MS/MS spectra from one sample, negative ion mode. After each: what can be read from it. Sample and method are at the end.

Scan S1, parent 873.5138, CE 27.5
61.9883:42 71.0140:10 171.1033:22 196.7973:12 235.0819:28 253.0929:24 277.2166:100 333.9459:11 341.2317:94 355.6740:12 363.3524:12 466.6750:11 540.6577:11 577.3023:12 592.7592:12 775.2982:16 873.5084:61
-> Small ions: 171.1033 C9H15O3-, 71.0140 C3H3O2-.

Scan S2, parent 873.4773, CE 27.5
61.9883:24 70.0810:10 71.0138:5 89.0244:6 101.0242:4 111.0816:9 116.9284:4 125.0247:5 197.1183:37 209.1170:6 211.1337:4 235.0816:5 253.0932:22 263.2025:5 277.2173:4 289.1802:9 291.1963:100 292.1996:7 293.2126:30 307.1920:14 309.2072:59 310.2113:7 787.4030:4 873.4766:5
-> Small ions: 111.0816 C7H11O-, 89.0244 C3H5O3-, 71.0138 C3H3O2-.

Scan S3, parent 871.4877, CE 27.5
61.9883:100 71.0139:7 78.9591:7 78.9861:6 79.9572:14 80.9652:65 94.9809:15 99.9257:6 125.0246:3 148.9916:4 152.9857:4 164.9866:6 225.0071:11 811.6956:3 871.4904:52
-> Tentative composition C45H75O14S-.
Fragment ions: m/z 71.0139 C3H3O2-; m/z 78.9861 CH3O2S-; m/z 80.9652 HO3S-; m/z 94.9809 CH3O3S-; m/z 164.9866 C4H5O5S-; m/z 225.0071 C6H9O7S-; m/z 871.4904 C45H75O14S- precursor

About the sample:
Source given for the study: Calliandra haematocephala
Mass spectrometer: Q Exactive
Data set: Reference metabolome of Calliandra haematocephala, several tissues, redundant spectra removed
